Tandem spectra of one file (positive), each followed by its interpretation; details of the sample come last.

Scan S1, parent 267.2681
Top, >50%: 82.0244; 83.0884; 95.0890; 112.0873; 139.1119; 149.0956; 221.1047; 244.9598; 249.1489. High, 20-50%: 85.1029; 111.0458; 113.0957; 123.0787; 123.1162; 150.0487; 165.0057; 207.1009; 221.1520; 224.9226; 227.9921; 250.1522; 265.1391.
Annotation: Tentative composition C18H35O+. Some main peaks are unassigned, so the spectrum may be mixed. Observed at 0.8 min.

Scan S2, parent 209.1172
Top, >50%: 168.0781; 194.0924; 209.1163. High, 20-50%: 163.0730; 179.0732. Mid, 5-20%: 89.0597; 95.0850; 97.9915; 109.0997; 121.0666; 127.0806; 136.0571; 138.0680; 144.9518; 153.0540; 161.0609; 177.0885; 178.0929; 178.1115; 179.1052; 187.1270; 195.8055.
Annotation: C12H17O3+; most likely C12H16O3 as [M+H]+. No structure assigned. Observed at 0.9 min.

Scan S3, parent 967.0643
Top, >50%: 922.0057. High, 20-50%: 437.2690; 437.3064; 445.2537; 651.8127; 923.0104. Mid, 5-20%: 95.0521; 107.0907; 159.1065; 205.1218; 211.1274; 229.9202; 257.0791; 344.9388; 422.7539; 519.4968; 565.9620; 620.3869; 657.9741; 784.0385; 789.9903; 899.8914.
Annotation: Losses from the precursor: C2H7N to 922.0057. No formula scored well. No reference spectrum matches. Observed at 0.9 min.

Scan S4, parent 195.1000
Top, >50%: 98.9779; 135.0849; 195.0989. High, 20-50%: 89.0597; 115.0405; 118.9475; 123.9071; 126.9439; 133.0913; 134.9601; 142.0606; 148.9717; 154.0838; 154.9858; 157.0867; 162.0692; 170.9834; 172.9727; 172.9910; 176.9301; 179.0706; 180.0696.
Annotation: Tentative composition C9H16NaO3+. This ion alone may not settle the call. Some main peaks are unassigned, so the spectrum may be mixed. Observed at 0.9 min.

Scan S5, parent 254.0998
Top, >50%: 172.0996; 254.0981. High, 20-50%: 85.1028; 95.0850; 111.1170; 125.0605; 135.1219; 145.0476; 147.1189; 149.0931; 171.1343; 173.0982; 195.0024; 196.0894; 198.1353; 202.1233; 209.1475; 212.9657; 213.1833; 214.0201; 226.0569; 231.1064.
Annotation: Low-mass fragments fit 125.0605 C7H9O2+, 95.0850 C7H11+. No formula scored well. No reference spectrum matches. Observed at 1.0 min.

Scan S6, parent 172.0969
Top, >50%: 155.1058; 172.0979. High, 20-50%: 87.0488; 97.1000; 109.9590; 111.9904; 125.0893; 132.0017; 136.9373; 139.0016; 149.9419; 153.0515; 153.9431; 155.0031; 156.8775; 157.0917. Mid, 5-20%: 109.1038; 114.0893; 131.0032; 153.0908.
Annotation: Composition C8H14NO3+; not identified further. A better scan would help confirm this. Some main peaks are unassigned, so the spectrum may be mixed. Observed at 1.1 min.

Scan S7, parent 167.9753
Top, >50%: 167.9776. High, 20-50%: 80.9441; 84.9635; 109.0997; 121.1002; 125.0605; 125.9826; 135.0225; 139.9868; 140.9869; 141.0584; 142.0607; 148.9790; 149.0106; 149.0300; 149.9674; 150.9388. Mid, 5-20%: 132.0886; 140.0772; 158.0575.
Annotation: No formula scored well. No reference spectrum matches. Observed at 1.3 min.

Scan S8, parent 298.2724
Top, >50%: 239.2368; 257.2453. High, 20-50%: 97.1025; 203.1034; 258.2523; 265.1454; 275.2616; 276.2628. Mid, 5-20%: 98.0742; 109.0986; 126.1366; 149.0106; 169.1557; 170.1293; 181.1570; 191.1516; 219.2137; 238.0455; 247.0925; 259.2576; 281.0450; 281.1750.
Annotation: Tentative composition C18H36NO2+. A better scan would help confirm this. Some main peaks are unassigned, so the spectrum may be mixed. Observed at 1.4 min.

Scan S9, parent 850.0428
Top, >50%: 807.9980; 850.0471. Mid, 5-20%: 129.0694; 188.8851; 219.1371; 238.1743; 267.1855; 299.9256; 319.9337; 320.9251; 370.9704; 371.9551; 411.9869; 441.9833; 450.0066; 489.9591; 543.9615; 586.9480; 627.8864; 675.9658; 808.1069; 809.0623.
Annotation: Losses from the precursor: C3H6 to 807.9980. Low-mass fragments fit 129.0694 C10H9+. No formula scored well. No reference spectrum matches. Observed at 1.5 min.

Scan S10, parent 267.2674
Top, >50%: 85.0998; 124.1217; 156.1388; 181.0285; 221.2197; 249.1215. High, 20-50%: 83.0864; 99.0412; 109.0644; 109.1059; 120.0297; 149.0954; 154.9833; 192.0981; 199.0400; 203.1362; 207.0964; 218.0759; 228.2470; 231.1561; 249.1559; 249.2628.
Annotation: Tentative composition C18H35O+. A better scan would help confirm this. Some main peaks are unassigned, so the spectrum may be mixed. Observed at 1.5 min.

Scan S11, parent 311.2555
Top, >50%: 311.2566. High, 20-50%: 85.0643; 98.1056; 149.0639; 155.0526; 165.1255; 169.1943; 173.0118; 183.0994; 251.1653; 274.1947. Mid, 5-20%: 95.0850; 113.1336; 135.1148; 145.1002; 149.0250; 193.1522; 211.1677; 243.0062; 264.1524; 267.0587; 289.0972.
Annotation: Low-mass fragments fit 169.1943 C12H25+, 95.0850 C7H11+. No formula scored well. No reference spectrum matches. Observed at 1.5 min.

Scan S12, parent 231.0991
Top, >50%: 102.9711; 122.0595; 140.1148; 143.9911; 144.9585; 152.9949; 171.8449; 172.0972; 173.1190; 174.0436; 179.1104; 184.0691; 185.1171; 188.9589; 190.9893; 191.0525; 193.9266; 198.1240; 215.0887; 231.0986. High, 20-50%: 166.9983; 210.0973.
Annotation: Composition C12H16NaO3+; not identified further. This ion alone may not settle the call. Some main peaks are unassigned, so the spectrum may be mixed. Observed at 1.6 min.

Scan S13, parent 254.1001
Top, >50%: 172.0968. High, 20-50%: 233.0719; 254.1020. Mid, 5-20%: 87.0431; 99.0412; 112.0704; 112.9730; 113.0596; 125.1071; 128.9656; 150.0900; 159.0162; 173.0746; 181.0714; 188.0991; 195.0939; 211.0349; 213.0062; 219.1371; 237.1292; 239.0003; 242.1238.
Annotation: Tentative composition C10H17NNaO5+. This ion alone may not settle the call. Observed at 1.6 min.

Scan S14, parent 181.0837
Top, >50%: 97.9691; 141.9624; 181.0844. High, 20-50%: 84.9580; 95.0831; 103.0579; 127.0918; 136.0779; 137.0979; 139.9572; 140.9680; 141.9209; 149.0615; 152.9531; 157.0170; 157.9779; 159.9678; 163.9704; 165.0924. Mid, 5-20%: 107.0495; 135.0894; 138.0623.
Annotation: Composition C8H14NaO3+; not identified further. This ion alone may not settle the call. Some main peaks are unassigned, so the spectrum may be mixed. Observed at 1.6 min.

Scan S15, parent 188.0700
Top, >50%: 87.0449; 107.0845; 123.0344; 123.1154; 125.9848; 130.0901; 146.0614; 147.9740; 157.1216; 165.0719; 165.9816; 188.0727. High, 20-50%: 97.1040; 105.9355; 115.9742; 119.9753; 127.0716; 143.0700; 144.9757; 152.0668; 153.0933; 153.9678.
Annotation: Low-mass fragments fit 87.0449 C4H7O2+. No formula scored well. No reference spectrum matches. Observed at 1.7 min.

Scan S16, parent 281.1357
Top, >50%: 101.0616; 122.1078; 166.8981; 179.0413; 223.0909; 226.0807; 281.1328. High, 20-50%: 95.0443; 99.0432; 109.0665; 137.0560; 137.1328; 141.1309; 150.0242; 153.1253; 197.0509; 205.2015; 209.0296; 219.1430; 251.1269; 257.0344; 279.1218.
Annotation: Low-mass fragments fit 137.1328 C10H17+. No formula scored well. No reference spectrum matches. Observed at 1.7 min.

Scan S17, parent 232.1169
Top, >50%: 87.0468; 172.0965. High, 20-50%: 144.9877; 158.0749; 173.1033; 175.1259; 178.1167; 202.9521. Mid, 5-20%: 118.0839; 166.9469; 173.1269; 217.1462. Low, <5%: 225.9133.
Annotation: Tentative composition C10H18NO5+. A better scan would help confirm this. Observed at 1.8 min.

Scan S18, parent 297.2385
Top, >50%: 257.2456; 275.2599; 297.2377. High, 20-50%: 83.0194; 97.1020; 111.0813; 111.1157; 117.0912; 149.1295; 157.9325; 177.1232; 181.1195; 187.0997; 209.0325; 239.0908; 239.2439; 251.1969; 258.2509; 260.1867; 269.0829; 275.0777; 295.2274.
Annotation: Losses from the precursor: C2H6O to 251.1969. Low-mass fragments fit 97.1020 C7H13+. No formula scored well. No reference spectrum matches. Observed at 1.8 min.

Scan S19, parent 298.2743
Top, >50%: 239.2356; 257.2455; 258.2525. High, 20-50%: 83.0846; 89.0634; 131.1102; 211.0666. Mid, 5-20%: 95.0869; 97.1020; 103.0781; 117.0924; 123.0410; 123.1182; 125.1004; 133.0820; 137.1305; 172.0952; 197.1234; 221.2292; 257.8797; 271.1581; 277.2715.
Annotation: Composition C18H36NO2+; not identified further. Some main peaks are unassigned, so the spectrum may be mixed. Observed at 1.9 min.

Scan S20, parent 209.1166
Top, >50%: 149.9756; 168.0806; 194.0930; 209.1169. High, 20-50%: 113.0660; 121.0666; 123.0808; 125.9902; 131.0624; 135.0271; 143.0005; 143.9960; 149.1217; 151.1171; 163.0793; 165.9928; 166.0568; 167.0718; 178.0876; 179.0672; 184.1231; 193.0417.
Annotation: Tentative composition C12H17O3+. Some main peaks are unassigned, so the spectrum may be mixed. Observed at 2.1 min.

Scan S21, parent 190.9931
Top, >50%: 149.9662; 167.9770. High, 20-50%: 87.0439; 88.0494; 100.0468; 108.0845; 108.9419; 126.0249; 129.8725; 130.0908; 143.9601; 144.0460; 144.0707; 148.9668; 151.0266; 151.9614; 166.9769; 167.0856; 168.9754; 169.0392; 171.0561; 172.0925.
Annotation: No formula scored well. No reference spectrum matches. Observed at 2.2 min.

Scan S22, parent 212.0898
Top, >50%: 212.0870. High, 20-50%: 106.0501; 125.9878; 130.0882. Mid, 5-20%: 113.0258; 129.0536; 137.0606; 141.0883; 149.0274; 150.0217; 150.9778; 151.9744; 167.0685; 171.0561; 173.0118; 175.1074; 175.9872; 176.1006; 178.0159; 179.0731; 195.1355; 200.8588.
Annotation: Losses from the precursor: CH3NO to 167.0685. Low-mass fragments fit 106.0501 C3H8NO3+. No formula scored well. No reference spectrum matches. Observed at 2.2 min.

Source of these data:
Source: Homo sapiens
Mass spectrometer: maXis
Preparation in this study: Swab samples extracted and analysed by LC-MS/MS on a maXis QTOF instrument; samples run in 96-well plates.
Material: skin of right hand
Study: Amazon skin and environmental samples
Tags: Amazon, skin, environment
Repository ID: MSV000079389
